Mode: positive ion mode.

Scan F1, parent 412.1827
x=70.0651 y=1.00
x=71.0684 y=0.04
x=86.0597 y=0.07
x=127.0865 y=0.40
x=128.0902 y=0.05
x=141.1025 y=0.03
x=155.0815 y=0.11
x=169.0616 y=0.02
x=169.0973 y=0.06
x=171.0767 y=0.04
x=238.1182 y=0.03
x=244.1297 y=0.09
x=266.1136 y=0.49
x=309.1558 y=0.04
Tentative formulas, best first: C17H26N5O7+ (83% of fragment height). Small ions: 169.0973 C8H13N2O2+, 155.0815 C7H11N2O2+, 127.0865 C6H11N2O+, 86.0597 C4H8NO+, 70.0651 C4H8N+. Possible markers: 70.0651 (proline immonium). The spectrum may be mixed. Observed at 158 s. Collision energy 30.

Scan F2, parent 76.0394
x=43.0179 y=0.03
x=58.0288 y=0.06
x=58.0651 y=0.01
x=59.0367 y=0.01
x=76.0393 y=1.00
Tentatively Acetohydroxamic acid, CC(=O)NO (C2H5NO2, [M+H]+). Observed at 158 s. Collision energy 30.
Annotated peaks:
- 58.0288 C2H4NO+ (loss of H2O)
- 76.0393 C2H6NO2+ (precursor)
Ranked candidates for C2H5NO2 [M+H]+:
- Acetohydroxamic acid, CC(=O)NO (0.54)
- Glycine, NCC(=O)O (0.06)
- something else (0.40)

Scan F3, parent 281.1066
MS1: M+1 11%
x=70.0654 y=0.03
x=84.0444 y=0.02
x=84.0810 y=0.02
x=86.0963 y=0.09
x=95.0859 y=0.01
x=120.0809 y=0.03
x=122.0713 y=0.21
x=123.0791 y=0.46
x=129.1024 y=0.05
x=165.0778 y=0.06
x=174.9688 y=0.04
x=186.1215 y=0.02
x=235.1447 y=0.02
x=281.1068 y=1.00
Tentatively Cc1ncc(Cn2c(C)c(CCO)sc2=O)c(N)n1 (C12H16N4O2S, [M+H]+). Observed at 159 s. Collision energy 30.
Annotated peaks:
- 70.0654 C4H8N+
- 84.0444 C4H6NO+
- 84.0810 C5H10N+
- 86.0963 C5H12N+
- 120.0809 C8H10N+
- 122.0713 C6H8N3+
- 123.0791 C6H9N3+•
- 129.1024 C6H13N2O+
- 165.0778 C7H9N4O+
- 281.1068 C12H17N4O2S+ (precursor)
Ranked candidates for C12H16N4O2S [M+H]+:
- Cc1ncc(Cn2c(C)c(CCO)sc2=O)c(N)n1 (0.61)
- something else (0.39)

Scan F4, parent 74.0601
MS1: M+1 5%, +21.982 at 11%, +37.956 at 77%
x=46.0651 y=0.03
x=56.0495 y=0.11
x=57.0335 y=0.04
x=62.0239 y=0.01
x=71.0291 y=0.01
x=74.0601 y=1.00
The ion is C3H8NO+. May be an in-source fragment. Observed at 161 s. Collision energy 30.
Annotated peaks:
- 46.0651 C2H8N+ (loss of CO)
- 56.0495 C3H6N+ (loss of H2O)
- 57.0335 C3H5O+ (loss of NH3)
- 74.0601 C3H8NO+ (precursor)

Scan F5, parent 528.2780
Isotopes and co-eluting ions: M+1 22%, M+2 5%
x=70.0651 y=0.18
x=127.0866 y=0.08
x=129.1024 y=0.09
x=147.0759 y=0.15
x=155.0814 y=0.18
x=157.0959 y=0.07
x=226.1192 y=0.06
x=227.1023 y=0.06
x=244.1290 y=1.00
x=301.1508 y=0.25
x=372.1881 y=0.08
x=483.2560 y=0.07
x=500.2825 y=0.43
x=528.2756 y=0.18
C22H38N7O8+; most likely C22H37N7O8 as [M+H]+. No structure assigned. Observed at 161 s. Collision energy 30.
Annotated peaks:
- 70.0651 C4H8N+
- 127.0866 C6H11N2O+
- 129.1024 C6H13N2O+
- 147.0759 C5H11N2O3+
- 155.0814 C7H11N2O2+
- 226.1192 C10H16N3O3+
- 227.1023 C10H15N2O4+
- 244.1290 C10H18N3O4+
- 301.1508 C12H21N4O5+
- 372.1881 C15H26N5O6+
- 483.2560 C21H35N6O7+ (loss of CH3NO)
- 500.2825 C21H38N7O7+ (loss of CO)
- 528.2756 C22H38N7O8+ (precursor)

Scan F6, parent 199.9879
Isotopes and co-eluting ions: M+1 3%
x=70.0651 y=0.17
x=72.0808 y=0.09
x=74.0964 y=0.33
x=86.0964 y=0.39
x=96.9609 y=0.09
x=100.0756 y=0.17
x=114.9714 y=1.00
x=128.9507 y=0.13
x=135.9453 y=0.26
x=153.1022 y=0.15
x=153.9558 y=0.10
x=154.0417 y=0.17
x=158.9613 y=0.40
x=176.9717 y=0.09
Reads as metal adduct ion. Observed at 162 s. Collision energy 30.

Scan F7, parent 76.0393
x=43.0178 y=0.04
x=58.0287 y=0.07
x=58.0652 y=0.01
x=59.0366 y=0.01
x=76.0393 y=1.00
Tentatively Acetohydroxamic acid, CC(=O)NO (C2H5NO2, [M+H]+). Likely class: Carboxylic acids and derivatives. Observed at 163 s. Collision energy 30.
Annotated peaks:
- 58.0287 C2H4NO+ (loss of H2O)
- 76.0393 C2H6NO2+ (precursor)
Ranked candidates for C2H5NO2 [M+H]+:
- Acetohydroxamic acid, CC(=O)NO (0.54)
- Glycine, NCC(=O)O (0.06)
- something else (0.40)

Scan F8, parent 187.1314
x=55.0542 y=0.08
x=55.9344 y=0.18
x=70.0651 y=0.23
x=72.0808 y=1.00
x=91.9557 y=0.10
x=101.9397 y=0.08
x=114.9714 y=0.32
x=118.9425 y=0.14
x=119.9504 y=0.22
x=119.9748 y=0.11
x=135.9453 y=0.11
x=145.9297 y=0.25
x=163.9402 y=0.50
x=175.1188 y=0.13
Small ions: 55.0542 C4H7+. The spectrum may be mixed. Observed at 163 s. Collision energy 30.

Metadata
Sample origin: Lacticaseibacillus casei
Instrument: Thermo Orbitrap Exploris 120
Run details: method: positive ion mode, reversed phase; time: 2 hours; genotype: evolved strain; dose: 1.5 mM; material: bacterial cells; medium: MRS; treatment: hydrogen peroxide oxidative stress
Dataset: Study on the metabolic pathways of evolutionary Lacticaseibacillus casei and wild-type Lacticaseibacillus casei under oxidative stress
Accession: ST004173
